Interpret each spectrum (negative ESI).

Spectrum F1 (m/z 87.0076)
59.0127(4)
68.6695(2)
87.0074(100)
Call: Tentative composition C3H3O3-. This scan alone may not settle the call. Estimated probability 0.73.
Possible structures for C3H4O3 [M-H]- (probability): 0.20 Glycidic acid, O=C(O)C1CO1 | 0.04 2,3-dihydroxycyclopropan-1-one, O=C1C(O)C1O | 0.76 not listed

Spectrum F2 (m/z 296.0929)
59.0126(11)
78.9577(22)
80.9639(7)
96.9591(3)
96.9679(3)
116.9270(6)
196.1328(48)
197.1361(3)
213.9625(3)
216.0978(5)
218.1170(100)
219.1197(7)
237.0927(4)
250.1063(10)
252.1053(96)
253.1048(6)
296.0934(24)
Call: The ion is C12H19NNaO4S-. Another ion of the same compound would help confirm this.

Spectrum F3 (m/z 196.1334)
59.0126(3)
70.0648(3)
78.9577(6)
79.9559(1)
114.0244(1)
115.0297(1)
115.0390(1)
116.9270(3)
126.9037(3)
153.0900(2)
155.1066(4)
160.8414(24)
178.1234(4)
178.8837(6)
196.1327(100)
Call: By mass alone: 70.0648 C4H8N-, 59.0126 C2H3O2-.

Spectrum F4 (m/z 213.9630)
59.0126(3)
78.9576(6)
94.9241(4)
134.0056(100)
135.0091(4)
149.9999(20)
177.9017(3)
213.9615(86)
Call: Tentative formulas, best first: C7H4NO3S2- 0.90. The first would be C7H5NO3S2 as [M-H]-. Mass differences fit SO3 to 134.0056.

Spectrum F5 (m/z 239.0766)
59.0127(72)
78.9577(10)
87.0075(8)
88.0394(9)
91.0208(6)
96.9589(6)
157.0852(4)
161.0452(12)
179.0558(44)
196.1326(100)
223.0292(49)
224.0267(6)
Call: Tentative composition C8H15O8-. Another ion of the same compound would help confirm this. Much of the strong signal is not assigned to this ion.

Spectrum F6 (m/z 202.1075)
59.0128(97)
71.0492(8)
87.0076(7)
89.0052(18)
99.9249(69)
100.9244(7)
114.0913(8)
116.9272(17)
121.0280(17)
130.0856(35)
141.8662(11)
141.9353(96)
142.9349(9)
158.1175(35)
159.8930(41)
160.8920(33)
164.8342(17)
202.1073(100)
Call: Likely formula C9H17NO4 ([M-H]-, ion C9H16NO4-).

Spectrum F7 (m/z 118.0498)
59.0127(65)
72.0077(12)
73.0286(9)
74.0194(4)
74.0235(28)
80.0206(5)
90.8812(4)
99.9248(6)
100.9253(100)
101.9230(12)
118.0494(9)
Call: Main product ions: 74.0235 C2H4NO2-, 59.0127 C2H3O2-. Likely formula C4H9NO3 ([M-H]-, ion C4H8NO3-).

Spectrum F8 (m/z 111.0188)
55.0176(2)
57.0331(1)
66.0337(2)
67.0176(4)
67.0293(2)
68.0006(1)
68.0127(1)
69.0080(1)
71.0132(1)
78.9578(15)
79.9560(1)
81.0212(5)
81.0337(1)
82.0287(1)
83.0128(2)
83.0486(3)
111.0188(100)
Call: Likely formula C4H4N2O2 ([M-H]-, ion C4H3N2O2-).

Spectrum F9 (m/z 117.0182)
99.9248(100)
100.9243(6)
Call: The ion is C4H5O4-.

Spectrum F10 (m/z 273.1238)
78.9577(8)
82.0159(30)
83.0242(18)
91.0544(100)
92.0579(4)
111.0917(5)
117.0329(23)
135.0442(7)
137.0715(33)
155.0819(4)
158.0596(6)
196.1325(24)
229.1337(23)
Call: Tentative formulas, best first: C15H17N2O3- 0.49. Mass differences fit CO2 to 229.1337. By mass alone: 111.0917 C6H11N2-, 91.0544 C7H7-, 83.0242 C3H3N2O-.

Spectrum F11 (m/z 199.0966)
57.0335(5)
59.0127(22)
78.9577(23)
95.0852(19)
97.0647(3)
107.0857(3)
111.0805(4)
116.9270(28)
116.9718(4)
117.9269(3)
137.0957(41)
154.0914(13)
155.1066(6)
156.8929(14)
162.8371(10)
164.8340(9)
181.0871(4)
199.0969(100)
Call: Assigned ions: 155.1066 C9H15O2-, 137.0957 C9H13O-, 95.0852 C7H11-, 59.0127 C2H3O2-. Likely formula C10H16O4 ([M-H]-, ion C10H15O4-).

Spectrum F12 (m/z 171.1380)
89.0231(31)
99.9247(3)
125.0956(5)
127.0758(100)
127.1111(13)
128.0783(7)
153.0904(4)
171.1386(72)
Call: Likely formula C10H20O2 ([M-H]-, ion C10H19O2-). Estimated probability 0.75.
Possible structures for C10H20O2 [M-H]- (probability): 0.13 2-ethyl-4,4-dimethylhexanoic acid, CCC(CC(C)(C)CC)C(=O)O | 0.05 4-methyl-2-(propan-2-yl)hexanoic acid, CCC(C)CC(C(=O)O)C(C)C | 0.03 3,4-dimethyl-2-propan-2-ylpentanoic acid, CC(C)C(C)C(C(=O)O)C(C)C | 0.79 not listed

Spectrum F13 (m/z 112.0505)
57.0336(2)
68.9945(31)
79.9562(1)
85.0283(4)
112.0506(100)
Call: Tentative composition C4H6N3O-.

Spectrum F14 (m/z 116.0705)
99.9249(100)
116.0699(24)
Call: The ion is C5H10NO2-. Much of the strong signal is not assigned to this ion.

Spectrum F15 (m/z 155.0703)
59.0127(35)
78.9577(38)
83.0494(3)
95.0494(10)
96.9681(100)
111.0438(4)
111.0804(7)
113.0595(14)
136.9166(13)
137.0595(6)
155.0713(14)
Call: The ion is C8H11O3-. Much of the strong signal is not assigned to this ion.

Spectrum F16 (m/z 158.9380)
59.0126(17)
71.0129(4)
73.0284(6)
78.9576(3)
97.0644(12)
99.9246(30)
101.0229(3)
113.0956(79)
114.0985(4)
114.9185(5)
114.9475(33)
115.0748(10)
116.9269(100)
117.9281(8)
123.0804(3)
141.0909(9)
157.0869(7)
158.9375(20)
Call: Reads as iron adduct ion (FeC3H3O4-). Estimated probability 0.95.

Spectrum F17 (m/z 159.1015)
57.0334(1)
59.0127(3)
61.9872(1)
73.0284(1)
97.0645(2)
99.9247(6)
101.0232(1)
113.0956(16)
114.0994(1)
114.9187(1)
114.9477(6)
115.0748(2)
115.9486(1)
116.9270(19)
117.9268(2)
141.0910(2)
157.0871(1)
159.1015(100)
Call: Main product ions: 113.0956 C7H13O-, 97.0645 C6H9O-, 59.0127 C2H3O2-. The ion is C8H15O3-.

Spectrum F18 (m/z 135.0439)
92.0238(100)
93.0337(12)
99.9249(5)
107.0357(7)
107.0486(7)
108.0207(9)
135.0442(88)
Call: Likely formula C8H8O2 ([M-H]-, ion C8H7O2-).

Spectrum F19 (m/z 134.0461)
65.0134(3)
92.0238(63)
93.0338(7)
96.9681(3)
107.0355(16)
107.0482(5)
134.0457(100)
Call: Tentative composition C4H8NO4-. Another ion of the same compound would help confirm this.

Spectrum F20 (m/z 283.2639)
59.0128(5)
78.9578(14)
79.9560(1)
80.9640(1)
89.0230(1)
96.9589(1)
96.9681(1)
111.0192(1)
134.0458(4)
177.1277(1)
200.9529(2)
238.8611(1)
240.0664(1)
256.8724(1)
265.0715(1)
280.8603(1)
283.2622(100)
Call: Likely formula C18H36O2 ([M-H]-, ion C18H35O2-).

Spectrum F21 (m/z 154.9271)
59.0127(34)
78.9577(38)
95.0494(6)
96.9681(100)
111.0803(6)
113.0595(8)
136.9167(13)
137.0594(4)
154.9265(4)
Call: Mass differences fit H2O to 136.9167.

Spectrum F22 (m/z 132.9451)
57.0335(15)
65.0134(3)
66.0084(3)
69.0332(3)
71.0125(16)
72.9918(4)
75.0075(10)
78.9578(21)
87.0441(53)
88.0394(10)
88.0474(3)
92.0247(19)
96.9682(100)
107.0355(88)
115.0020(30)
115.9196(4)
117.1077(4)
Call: Mass differences fit HCl to 96.9682.

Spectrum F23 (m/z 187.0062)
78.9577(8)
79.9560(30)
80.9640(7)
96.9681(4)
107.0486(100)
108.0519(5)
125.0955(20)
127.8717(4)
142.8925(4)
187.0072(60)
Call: Tentative formulas, best first: C7H7O4S- 0.93. The first would be C7H8O4S as [M-H]-. Mass differences fit SO3 to 107.0486.

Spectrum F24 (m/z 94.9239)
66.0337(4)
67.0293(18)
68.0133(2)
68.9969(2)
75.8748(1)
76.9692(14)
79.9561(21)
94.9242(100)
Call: Unknown.

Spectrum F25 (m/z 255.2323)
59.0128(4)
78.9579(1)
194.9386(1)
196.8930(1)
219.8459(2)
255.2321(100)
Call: Likely formula C16H32O2 ([M-H]-, ion C16H31O2-).

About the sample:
Source given for the study: Rattus norvegicus
Mass spectrometer: Thermo Q Exactive HF-X Orbitrap
Method: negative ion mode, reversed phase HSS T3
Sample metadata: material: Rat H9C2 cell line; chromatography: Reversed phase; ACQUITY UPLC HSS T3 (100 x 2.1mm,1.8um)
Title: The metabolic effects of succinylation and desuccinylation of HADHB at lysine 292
